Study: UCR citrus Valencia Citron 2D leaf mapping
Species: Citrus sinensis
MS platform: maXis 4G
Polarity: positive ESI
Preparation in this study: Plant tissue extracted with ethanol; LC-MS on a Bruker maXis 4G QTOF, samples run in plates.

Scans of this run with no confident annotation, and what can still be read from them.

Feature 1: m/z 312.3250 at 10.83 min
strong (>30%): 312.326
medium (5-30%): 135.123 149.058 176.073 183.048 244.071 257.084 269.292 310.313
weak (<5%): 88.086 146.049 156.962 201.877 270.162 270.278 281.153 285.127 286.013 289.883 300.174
Best ion formula, uncertain: C20H42NO+. A better scan would help confirm this.

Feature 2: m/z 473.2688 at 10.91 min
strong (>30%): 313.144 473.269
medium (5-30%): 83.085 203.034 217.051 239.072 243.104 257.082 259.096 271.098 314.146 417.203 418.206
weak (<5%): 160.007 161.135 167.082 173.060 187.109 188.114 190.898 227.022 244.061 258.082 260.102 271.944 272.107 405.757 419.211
Candidate ion formulas, none certain: C23H41N2O6S+, score 0.14. Neutral losses: C4H8 to 417.203. Low-mass fragments fit 83.085 C6H11+.

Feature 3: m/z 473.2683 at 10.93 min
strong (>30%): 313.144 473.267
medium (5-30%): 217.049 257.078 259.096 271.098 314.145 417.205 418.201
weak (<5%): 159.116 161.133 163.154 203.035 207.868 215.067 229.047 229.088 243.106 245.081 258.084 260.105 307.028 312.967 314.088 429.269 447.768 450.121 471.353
Candidate ion formulas, none certain: C23H41N2O6S+, score 0.08. Neutral losses: C4H8 to 417.205.

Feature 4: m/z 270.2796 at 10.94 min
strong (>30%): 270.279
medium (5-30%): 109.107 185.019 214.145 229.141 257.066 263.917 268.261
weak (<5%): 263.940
Best ion formula, uncertain: C17H36NO+. A better scan would help confirm this.

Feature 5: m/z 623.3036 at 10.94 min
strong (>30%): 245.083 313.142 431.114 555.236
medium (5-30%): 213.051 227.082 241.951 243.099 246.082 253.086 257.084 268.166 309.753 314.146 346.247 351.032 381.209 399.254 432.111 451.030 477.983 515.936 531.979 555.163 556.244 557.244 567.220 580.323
Best ion formula, uncertain: C39H43O7+. A better scan would help confirm this.
Annotated peaks: 555.236 = C34H35O7+ | 431.114 = C25H19O7+ | 399.254 = C25H35O4+ | 313.142 = C19H21O4+ | 253.086 = C16H13O3+ | 243.099 = C15H15O3+

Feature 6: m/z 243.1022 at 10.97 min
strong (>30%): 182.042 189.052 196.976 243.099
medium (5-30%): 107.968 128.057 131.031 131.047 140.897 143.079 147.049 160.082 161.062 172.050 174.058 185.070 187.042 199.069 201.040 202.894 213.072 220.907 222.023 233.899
Best ion formula, uncertain: C15H15O3+. A better scan would help confirm this.

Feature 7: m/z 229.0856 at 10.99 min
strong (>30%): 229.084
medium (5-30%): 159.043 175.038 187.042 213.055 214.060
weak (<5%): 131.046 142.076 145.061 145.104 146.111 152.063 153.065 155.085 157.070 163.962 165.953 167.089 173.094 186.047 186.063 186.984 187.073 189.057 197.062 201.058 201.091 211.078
C14H13O3+; most likely C14H12O3 as [M+H]+. No structure assigned. Class: Coumarins and derivatives. A better scan would help confirm this.
Structure candidates for C14H12O3 [M+H]+, most likely first: Seselin, CC1(C)C=Cc2c(ccc3ccc(=O)oc23)O1: 8% | angenomalin, C=C(C)C1Cc2c(ccc3ccc(=O)oc23)O1: 7% | other: 85%
Annotated peaks: 229.084 = C14H13O3+ (precursor) | 213.055 = C13H9O3+ | 201.091 = C13H13O2+ | 187.073 = C12H11O2+ | 175.038 = C10H7O3+ | 159.043 = C10H7O2+ | 155.085 = C12H11+

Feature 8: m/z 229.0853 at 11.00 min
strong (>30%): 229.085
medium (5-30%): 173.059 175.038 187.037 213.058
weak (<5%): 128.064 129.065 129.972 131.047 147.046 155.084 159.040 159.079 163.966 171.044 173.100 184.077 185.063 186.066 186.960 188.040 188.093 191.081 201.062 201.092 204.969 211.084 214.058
C14H13O3+; most likely C14H12O3 as [M+H]+. No structure assigned. Class: Coumarins and derivatives. A better scan would help confirm this.
Structure candidates for C14H12O3 [M+H]+, most likely first: Seselin, CC1(C)C=Cc2c(ccc3ccc(=O)oc23)O1: 8% | angenomalin, C=C(C)C1Cc2c(ccc3ccc(=O)oc23)O1: 7% | other: 85%
Annotated peaks: 229.085 = C14H13O3+ (precursor) | 201.092 = C13H13O2+ | 187.037 = C11H7O3+ | 175.038 = C10H7O3+ | 173.059 = C11H9O2+ | 171.044 = C11H7O2+ | 159.079 = C11H11O+ | 155.084 = C12H11+

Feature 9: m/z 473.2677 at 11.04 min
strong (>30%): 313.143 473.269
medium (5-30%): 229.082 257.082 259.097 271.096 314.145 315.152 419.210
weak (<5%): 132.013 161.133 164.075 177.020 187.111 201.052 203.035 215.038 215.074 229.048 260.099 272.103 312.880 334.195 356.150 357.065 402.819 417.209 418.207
Candidate ion formulas, none certain: C23H41N2O6S+, score 0.14.

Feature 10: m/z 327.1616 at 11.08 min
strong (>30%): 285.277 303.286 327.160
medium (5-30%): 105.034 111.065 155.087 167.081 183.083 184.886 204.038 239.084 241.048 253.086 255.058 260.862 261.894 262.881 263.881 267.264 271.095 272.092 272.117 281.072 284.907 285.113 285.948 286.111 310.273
Best ion formula, uncertain: C20H23O4+. A better scan would help confirm this. Much of the strong signal is not assigned to this ion.

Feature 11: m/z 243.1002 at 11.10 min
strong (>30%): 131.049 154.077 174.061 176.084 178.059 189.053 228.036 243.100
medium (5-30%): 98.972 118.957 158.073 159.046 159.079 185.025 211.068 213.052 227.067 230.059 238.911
Composition C15H15O3+; not identified further. A better scan would help confirm this.

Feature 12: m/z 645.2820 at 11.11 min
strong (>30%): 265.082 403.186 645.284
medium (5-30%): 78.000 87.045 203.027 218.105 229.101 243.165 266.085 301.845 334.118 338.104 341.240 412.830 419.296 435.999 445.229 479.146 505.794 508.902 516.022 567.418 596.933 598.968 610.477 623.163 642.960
Best ion formula, uncertain: C39H42NaO7+. Another ion of the same compound would help confirm this.

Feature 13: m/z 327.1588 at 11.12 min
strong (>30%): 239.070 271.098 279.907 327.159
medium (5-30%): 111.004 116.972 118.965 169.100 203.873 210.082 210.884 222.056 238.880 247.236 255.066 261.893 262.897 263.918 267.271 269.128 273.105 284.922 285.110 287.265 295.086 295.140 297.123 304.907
Best ion formula, uncertain: C20H23O4+. Much of the strong signal is not assigned to this ion.

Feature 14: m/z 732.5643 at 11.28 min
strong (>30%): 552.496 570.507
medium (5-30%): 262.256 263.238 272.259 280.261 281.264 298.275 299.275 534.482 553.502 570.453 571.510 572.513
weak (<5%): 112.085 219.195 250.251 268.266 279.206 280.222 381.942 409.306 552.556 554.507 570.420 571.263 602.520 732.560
Likely the lipid HexCer 34:1;O4 (C40H77NO10, [M+H]+).
Annotated peaks: 732.560 = C40H78NO10+ (precursor) | 570.507 = C34H68NO5+ | 552.496 = C34H66NO4+ | 298.275 = C18H36NO2+ | 280.261 = C18H34NO+ | 272.259 = C16H34NO2+ | 263.238 = C18H31O+ | 219.195 = C12H27O3+

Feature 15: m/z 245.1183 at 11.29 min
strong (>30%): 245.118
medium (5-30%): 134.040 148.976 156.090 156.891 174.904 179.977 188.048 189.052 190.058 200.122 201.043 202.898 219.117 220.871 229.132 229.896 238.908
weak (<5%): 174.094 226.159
Composition C15H17O3+; not identified further. A better scan would help confirm this.

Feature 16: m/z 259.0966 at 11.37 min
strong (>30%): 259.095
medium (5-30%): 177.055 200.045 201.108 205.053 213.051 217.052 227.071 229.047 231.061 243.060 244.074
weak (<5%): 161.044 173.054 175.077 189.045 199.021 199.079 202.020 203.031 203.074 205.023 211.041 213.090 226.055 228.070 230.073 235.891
Composition C15H15O4+; not identified further.

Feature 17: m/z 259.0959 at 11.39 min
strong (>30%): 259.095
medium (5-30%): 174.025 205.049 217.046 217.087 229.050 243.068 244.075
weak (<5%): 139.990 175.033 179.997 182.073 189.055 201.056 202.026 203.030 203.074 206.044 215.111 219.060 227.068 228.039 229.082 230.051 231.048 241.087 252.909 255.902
C15H15O4+; most likely C15H14O4 as [M+H]+. No structure assigned.

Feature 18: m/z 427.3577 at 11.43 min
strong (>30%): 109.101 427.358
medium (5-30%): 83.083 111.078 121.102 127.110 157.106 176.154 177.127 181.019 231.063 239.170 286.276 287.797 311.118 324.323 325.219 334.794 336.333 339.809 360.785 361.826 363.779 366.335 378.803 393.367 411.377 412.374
Best ion formula, uncertain: C29H47O2+.

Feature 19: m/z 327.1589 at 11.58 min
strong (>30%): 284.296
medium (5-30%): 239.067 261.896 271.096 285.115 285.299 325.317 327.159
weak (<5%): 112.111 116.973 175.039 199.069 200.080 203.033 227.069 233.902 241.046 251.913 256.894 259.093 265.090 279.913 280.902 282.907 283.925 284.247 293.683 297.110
Best ion formula, uncertain: C20H23O4+. Much of the strong signal is not assigned to this ion.
